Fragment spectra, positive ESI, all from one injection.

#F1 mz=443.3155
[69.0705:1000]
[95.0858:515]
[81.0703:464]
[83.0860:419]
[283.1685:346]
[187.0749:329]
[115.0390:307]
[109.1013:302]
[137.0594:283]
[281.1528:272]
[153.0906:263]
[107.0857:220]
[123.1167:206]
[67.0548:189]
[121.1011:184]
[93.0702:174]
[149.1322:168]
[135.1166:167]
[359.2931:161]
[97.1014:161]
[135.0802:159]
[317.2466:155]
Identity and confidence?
Low-mass fragments fit 149.1322 C11H17+, 137.0594 C8H9O2+, 135.1166 C10H15+, 135.0802 C9H11O+, 123.1167 C9H15+, 115.0390 C5H7O3+, 109.1013 C8H13+, 107.0857 C8H11+, 97.1014 C7H13+, 95.0858 C7H11+, 93.0702 C7H9+. Retention 3479 s.

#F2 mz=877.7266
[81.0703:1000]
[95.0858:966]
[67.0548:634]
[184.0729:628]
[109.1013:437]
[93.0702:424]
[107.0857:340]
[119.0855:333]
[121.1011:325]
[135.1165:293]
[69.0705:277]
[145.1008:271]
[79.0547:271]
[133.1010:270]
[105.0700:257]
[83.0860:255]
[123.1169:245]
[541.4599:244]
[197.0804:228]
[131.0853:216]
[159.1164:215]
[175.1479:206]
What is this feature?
Low-mass fragments fit 159.1164 C12H15+, 145.1008 C11H13+, 135.1165 C10H15+, 133.1010 C10H13+, 131.0853 C10H11+, 123.1169 C9H15+, 119.0855 C9H11+, 109.1013 C8H13+, 107.0857 C8H11+, 105.0700 C8H9+, 95.0858 C7H11+, 93.0702 C7H9+. Retention 3480 s.

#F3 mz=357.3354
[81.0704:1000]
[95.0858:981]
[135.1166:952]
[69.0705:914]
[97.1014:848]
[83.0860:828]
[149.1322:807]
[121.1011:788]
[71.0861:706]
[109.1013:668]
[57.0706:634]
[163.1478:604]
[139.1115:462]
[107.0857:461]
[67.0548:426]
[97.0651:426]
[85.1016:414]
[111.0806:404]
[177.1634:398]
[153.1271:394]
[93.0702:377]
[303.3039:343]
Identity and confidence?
Low-mass fragments fit 153.1271 C10H17O+, 149.1322 C11H17+, 139.1115 C9H15O+, 135.1166 C10H15+, 111.0806 C7H11O+, 109.1013 C8H13+, 107.0857 C8H11+, 97.1014 C7H13+, 97.0651 C6H9O+, 95.0858 C7H11+, 93.0702 C7H9+. Retention 3480 s.

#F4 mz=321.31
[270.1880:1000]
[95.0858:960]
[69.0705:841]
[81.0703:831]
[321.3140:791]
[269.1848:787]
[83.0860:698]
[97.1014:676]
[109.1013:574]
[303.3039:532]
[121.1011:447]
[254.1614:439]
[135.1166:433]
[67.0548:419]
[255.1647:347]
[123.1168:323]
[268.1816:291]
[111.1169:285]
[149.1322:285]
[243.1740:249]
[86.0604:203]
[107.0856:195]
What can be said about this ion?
Low-mass fragments fit 111.1169 C8H15+, 109.1013 C8H13+, 107.0856 C8H11+, 97.1014 C7H13+, 95.0858 C7H11+. Retention 3480 s.

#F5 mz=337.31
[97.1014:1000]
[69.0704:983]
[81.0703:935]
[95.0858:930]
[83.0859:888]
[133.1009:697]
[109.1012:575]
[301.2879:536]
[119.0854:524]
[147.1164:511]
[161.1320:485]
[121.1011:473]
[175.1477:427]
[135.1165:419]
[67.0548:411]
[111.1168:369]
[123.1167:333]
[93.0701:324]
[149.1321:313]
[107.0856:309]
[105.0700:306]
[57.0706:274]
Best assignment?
Low-mass fragments fit 149.1321 C11H17+, 135.1165 C10H15+, 133.1009 C10H13+, 123.1167 C9H15+, 119.0854 C9H11+, 111.1168 C8H15+, 109.1012 C8H13+, 107.0856 C8H11+, 105.0700 C8H9+, 97.1014 C7H13+, 95.0858 C7H11+, 93.0701 C7H9+. Retention 3481 s.

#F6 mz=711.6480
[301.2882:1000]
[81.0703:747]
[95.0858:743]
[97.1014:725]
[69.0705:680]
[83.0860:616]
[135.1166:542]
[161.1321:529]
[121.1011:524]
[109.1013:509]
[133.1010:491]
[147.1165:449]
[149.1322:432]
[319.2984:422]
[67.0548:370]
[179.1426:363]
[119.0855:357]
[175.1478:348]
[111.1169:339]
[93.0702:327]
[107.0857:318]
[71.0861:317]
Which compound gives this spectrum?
Low-mass fragments fit 161.1321 C12H17+, 149.1322 C11H17+, 147.1165 C11H15+, 135.1166 C10H15+, 133.1010 C10H13+, 119.0855 C9H11+, 111.1169 C8H15+, 109.1013 C8H13+, 107.0857 C8H11+, 97.1014 C7H13+, 95.0858 C7H11+, 93.0702 C7H9+. Retention 3482 s.

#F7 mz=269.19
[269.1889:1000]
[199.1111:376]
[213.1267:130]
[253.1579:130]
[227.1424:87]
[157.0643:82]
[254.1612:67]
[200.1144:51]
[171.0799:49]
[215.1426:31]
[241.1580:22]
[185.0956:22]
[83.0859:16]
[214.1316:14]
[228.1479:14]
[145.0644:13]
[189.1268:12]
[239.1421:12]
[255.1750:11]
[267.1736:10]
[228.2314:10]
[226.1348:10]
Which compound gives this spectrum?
Low-mass fragments fit 171.0799 C12H11O+, 157.0643 C11H9O+. Retention 3483 s.

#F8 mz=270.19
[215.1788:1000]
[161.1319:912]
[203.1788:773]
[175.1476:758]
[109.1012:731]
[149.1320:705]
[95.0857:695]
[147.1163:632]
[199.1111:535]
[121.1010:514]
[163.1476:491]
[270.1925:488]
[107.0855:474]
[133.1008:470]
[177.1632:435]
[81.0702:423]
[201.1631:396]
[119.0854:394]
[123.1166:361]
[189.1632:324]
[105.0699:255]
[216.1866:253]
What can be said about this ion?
Low-mass fragments fit 163.1476 C12H19+, 149.1320 C11H17+, 123.1166 C9H15+, 109.1012 C8H13+, 107.0855 C8H11+, 95.0857 C7H11+, 81.0702 C6H9+. Retention 3483 s.

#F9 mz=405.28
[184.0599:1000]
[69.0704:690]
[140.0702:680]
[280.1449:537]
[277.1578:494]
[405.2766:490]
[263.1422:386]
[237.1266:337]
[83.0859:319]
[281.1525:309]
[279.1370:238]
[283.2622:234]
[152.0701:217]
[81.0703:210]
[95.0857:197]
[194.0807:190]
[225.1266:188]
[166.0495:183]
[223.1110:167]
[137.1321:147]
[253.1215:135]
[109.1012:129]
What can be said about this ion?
Low-mass fragments fit 152.0701 C8H10NO2+, 140.0702 C7H10NO2+, 137.1321 C10H17+, 109.1012 C8H13+, 95.0857 C7H11+. Retention 3484 s.

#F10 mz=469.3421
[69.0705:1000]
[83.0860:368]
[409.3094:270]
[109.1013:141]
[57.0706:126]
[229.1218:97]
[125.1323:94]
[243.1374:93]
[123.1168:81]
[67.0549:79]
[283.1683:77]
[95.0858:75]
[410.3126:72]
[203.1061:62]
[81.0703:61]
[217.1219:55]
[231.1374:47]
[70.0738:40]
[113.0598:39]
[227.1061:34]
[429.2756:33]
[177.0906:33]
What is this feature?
Low-mass fragments fit 125.1323 C9H17+, 123.1168 C9H15+, 109.1013 C8H13+, 95.0858 C7H11+. Retention 3484 s.

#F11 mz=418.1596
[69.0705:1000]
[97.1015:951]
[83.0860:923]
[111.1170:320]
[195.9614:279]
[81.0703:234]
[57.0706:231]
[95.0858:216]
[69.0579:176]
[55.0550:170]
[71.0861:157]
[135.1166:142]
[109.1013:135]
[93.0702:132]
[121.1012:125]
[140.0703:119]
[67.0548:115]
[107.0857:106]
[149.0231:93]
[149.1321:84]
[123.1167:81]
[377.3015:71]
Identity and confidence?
Low-mass fragments fit 149.1321 C11H17+, 140.0703 C7H10NO2+, 135.1166 C10H15+, 123.1167 C9H15+, 111.1170 C8H15+, 109.1013 C8H13+, 107.0857 C8H11+, 97.1015 C7H13+, 95.0858 C7H11+, 93.0702 C7H9+. Retention 3485 s.

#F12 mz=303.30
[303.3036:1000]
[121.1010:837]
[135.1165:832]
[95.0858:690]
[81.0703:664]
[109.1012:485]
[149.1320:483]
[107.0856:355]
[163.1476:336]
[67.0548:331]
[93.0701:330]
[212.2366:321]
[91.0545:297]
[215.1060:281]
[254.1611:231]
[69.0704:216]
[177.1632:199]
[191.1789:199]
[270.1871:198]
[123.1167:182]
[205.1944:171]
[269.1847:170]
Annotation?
Low-mass fragments fit 95.0858 C7H11+, 93.0701 C7H9+, 91.0545 C7H7+. Commonly read as 91.0545 (benzyl or tropylium), though other structures fit. Retention 3485 s.

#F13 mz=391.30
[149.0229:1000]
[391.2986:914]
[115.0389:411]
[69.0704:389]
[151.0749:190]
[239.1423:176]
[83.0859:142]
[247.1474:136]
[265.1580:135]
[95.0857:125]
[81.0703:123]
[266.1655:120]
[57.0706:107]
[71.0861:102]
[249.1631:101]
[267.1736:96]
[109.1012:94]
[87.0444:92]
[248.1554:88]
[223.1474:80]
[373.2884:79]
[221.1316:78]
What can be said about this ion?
Low-mass fragments fit 115.0389 C5H7O3+, 109.1012 C8H13+, 95.0857 C7H11+, 87.0444 C4H7O2+. Retention 3485 s.

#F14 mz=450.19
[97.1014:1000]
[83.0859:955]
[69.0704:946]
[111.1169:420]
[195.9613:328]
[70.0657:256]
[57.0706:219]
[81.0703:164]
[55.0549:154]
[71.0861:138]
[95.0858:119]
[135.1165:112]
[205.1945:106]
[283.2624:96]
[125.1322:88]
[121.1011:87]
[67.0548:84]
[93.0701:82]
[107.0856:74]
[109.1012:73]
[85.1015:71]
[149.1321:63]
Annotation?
Low-mass fragments fit 149.1321 C11H17+, 135.1165 C10H15+, 125.1322 C9H17+, 111.1169 C8H15+, 109.1012 C8H13+, 107.0856 C8H11+, 97.1014 C7H13+, 95.0858 C7H11+, 93.0701 C7H9+, 85.1015 C6H13+. Retention 3486 s.

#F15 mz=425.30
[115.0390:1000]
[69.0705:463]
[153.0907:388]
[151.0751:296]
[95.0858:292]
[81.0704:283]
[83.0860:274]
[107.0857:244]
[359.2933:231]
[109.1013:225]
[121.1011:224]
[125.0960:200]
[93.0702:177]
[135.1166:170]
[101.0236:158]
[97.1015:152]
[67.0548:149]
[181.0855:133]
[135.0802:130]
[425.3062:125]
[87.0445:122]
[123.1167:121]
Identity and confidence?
Low-mass fragments fit 151.0751 C9H11O2+, 135.1166 C10H15+, 135.0802 C9H11O+, 125.0960 C8H13O+, 123.1167 C9H15+, 115.0390 C5H7O3+, 109.1013 C8H13+, 107.0857 C8H11+, 101.0236 C4H5O3+, 97.1015 C7H13+, 95.0858 C7H11+, 93.0702 C7H9+. Retention 3486 s.

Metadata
Source: Aspergillus wentii
Mass spectrometer: Q Exactive
Project: FAC-MS A terreus
